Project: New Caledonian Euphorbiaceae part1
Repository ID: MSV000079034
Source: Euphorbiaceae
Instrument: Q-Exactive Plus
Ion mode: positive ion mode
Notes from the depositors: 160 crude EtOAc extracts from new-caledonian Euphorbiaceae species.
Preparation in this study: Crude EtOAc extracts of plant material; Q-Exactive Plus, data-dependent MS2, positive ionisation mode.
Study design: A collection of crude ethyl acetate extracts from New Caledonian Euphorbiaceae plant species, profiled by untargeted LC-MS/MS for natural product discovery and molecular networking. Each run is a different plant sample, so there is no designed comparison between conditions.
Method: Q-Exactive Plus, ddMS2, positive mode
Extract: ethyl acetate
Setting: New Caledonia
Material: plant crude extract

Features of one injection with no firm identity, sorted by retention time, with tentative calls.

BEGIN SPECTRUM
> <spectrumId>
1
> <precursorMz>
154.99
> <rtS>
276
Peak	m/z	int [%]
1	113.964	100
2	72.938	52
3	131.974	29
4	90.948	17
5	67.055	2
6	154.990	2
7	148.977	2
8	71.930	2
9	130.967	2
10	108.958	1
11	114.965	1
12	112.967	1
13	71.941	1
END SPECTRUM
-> Likely inorganic or metal-containing ion.

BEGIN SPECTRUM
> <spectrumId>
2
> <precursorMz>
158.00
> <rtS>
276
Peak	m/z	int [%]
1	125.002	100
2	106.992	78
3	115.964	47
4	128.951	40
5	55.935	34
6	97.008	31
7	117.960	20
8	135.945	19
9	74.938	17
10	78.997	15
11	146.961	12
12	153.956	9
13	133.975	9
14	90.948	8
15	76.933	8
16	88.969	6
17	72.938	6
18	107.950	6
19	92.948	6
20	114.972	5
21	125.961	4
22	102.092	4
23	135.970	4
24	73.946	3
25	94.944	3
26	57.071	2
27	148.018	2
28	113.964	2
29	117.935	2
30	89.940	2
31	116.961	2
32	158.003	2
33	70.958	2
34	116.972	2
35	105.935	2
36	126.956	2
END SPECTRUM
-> Likely inorganic or metal-containing ion.

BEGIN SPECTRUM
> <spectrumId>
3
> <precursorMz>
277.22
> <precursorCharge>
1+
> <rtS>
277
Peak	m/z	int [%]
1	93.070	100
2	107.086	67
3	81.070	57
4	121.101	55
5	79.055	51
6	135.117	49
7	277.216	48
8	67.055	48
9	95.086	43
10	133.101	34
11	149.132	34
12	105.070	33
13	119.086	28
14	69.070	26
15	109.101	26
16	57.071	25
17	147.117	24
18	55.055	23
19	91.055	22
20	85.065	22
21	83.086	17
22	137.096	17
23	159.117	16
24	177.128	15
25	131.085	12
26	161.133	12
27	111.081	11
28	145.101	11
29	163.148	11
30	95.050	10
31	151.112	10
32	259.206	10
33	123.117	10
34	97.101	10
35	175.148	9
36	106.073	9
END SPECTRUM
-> Small ions: 69.070 C5H9+, 67.055 C5H7+, 57.071 C4H9+, 55.055 C4H7+.

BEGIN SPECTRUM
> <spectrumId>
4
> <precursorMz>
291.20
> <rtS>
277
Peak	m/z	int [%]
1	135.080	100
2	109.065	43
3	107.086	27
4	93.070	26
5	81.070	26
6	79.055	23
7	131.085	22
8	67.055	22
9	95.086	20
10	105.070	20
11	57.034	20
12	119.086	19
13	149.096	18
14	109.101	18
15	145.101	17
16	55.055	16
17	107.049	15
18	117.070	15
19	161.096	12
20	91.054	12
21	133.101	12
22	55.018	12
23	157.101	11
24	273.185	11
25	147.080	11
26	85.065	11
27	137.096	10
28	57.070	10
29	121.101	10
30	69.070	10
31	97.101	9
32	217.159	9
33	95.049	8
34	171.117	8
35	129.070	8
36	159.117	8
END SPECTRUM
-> Small ions: 97.101 C7H13+, 91.054 C7H7+, 85.065 C5H9O+, 81.070 C6H9+, 79.055 C6H7+, 69.070 C5H9+, 67.055 C5H7+, 57.070 C4H9+, 57.034 C3H5O+, 55.055 C4H7+, 55.018 C3H3O+.

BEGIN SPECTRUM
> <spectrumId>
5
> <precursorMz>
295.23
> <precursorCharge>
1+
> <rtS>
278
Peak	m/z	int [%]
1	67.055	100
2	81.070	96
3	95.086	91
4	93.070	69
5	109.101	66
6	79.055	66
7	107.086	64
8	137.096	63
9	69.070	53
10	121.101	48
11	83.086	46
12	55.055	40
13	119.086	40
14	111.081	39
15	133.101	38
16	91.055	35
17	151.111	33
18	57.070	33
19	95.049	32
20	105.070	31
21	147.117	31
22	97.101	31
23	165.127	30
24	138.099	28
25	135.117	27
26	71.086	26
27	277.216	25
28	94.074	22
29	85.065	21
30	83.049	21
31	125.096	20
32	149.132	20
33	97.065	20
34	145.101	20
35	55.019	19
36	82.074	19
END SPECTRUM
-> Small ions: 95.086 C7H11+, 95.049 C6H7O+, 93.070 C7H9+, 91.055 C7H7+, 85.065 C5H9O+, 83.086 C6H11+, 83.049 C5H7O+, 81.070 C6H9+, 79.055 C6H7+, 71.086 C5H11+, 69.070 C5H9+, 67.055 C5H7+, 57.070 C4H9+, 55.055 C4H7+, 55.019 C3H3O+. Often a marker: 91.055 (benzyl or tropylium); isomers are possible.

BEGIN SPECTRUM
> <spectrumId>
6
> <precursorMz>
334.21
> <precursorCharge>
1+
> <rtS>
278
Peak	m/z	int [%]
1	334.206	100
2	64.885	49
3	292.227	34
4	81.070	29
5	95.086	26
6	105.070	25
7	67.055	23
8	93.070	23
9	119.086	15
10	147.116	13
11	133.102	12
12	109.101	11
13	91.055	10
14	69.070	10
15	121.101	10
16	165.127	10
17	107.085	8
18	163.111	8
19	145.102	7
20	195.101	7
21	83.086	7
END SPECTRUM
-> Small ions: 147.116 C11H15+, 119.086 C9H11+, 109.101 C8H13+, 107.085 C8H11+, 105.070 C8H9+, 95.086 C7H11+, 93.070 C7H9+, 91.055 C7H7+, 83.086 C6H11+, 81.070 C6H9+, 69.070 C5H9+, 67.055 C5H7+. Often a marker: 91.055 (benzyl or tropylium); isomers are possible.

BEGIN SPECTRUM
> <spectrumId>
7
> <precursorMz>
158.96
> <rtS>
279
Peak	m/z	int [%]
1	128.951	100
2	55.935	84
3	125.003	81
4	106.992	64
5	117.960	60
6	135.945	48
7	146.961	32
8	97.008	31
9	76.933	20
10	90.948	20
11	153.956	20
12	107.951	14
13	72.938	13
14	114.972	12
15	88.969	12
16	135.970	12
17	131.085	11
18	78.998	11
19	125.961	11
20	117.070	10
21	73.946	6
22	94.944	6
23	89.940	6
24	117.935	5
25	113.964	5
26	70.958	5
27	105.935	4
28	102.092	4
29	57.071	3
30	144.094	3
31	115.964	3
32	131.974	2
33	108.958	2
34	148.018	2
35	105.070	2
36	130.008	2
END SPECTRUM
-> Likely inorganic or metal-containing ion.

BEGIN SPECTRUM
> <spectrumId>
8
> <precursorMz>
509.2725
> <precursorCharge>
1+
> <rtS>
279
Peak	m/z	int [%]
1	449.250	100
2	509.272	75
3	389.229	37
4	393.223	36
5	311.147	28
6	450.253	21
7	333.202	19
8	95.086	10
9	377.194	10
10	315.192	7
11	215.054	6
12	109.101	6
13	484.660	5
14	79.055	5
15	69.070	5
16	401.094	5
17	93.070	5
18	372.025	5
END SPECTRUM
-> Small ions: 109.101 C8H13+, 95.086 C7H11+, 79.055 C6H7+, 69.070 C5H9+.

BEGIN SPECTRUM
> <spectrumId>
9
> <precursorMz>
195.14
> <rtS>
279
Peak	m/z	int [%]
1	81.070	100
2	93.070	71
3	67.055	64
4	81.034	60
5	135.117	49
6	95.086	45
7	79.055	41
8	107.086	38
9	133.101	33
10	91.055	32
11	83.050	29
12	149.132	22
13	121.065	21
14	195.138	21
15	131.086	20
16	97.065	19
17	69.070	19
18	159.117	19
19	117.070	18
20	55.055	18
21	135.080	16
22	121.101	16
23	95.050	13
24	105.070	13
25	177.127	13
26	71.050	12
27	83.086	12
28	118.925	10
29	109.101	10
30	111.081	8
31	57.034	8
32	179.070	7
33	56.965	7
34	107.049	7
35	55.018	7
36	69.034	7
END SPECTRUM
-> Small ions: 121.065 C8H9O+, 111.081 C7H11O+, 109.101 C8H13+, 107.086 C8H11+, 107.049 C7H7O+, 105.070 C8H9+, 97.065 C6H9O+, 95.086 C7H11+, 95.050 C6H7O+, 93.070 C7H9+, 91.055 C7H7+, 83.086 C6H11+, 83.050 C5H7O+, 81.070 C6H9+, 81.034 C5H5O+, 79.055 C6H7+, 71.050 C4H7O+, 69.070 C5H9+, 69.034 C4H5O+, 67.055 C5H7+, 57.034 C3H5O+, 55.055 C4H7+, 55.018 C3H3O+. Often a marker: 91.055 (benzyl or tropylium); isomers are possible.

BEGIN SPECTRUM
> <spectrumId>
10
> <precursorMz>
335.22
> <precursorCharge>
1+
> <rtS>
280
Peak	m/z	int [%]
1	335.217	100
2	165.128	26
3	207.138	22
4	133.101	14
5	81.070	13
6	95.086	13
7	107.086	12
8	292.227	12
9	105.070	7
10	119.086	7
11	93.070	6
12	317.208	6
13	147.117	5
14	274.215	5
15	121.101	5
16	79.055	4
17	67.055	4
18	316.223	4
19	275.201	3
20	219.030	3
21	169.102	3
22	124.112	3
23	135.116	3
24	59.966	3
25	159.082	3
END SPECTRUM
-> Small ions: 165.128 C11H17O+, 124.112 C8H14N+, 119.086 C9H11+, 107.086 C8H11+, 105.070 C8H9+, 95.086 C7H11+, 93.070 C7H9+, 81.070 C6H9+, 79.055 C6H7+, 67.055 C5H7+.

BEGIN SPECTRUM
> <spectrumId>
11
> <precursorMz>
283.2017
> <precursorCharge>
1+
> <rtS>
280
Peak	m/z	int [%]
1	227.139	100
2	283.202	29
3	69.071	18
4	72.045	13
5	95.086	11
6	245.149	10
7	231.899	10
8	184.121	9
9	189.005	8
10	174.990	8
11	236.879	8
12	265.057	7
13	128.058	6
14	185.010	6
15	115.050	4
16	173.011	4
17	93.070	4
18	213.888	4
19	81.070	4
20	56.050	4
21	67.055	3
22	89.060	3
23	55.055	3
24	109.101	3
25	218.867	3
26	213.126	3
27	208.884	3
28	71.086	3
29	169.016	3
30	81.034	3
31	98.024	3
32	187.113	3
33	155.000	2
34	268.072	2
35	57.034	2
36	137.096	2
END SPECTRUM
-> Small ions: 95.086 C7H11+, 72.045 C3H6NO+, 69.071 C5H9+.

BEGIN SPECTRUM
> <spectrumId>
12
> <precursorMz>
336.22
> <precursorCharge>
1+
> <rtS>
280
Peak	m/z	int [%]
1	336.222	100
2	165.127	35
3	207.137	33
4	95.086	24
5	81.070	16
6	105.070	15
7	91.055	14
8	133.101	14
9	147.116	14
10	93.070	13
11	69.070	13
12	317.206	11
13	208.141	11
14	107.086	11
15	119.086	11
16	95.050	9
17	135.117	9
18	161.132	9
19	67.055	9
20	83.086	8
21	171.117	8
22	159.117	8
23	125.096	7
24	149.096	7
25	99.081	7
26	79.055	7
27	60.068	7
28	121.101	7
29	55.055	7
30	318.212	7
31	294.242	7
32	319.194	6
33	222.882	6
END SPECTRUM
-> Small ions: 171.117 C13H15+, 159.117 C12H15+, 147.116 C11H15+, 125.096 C8H13O+, 119.086 C9H11+, 107.086 C8H11+, 105.070 C8H9+, 99.081 C6H11O+, 95.086 C7H11+, 95.050 C6H7O+, 93.070 C7H9+, 91.055 C7H7+, 83.086 C6H11+, 81.070 C6H9+, 79.055 C6H7+, 69.070 C5H9+, 67.055 C5H7+, 55.055 C4H7+. Often a marker: 91.055 (benzyl or tropylium); isomers are possible.

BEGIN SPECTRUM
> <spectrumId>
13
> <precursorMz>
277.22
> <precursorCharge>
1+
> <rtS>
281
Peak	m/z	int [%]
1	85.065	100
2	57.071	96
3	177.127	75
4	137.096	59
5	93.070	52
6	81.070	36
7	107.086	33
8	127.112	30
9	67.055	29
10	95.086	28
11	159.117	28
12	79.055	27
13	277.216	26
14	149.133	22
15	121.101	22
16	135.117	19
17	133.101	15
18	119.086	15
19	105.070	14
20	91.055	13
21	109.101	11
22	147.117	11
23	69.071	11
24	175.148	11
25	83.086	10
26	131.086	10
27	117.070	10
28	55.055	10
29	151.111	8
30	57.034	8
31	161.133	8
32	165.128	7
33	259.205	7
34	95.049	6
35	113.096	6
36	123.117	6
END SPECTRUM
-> Small ions: 69.071 C5H9+, 67.055 C5H7+, 57.071 C4H9+, 57.034 C3H5O+, 55.055 C4H7+.

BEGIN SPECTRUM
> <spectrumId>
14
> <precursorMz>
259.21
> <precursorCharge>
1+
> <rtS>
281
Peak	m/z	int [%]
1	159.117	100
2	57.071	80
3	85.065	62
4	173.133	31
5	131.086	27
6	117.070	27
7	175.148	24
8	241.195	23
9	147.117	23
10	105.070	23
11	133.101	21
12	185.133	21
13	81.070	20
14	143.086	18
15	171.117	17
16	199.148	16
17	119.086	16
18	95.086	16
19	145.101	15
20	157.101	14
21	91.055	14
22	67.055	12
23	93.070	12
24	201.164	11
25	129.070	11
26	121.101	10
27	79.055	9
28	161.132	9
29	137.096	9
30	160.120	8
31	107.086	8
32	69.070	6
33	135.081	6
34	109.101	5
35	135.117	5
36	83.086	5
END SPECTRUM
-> Small ions: 85.065 C5H9O+, 83.086 C6H11+, 69.070 C5H9+, 57.071 C4H9+.

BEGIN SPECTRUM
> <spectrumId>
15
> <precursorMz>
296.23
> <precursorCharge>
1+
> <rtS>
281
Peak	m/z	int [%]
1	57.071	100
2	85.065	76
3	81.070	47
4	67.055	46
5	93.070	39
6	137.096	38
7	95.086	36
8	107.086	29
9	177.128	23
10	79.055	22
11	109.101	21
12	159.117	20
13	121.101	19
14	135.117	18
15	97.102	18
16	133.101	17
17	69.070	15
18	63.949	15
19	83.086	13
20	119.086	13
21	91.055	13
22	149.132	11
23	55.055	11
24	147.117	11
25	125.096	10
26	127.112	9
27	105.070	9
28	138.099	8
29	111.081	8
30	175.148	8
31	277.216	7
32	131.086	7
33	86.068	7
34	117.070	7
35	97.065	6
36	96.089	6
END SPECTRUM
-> The ion is C18H31O3+. The selected precursor is its M+1 isotope peak.

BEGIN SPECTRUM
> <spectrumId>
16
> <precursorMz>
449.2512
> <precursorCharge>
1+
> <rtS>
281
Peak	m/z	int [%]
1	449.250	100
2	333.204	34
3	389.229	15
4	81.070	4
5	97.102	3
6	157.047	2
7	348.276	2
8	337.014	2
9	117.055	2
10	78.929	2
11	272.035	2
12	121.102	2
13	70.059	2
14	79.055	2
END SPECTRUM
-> Small ions: 117.055 C5H9O3+, 97.102 C7H13+, 81.070 C6H9+, 79.055 C6H7+.
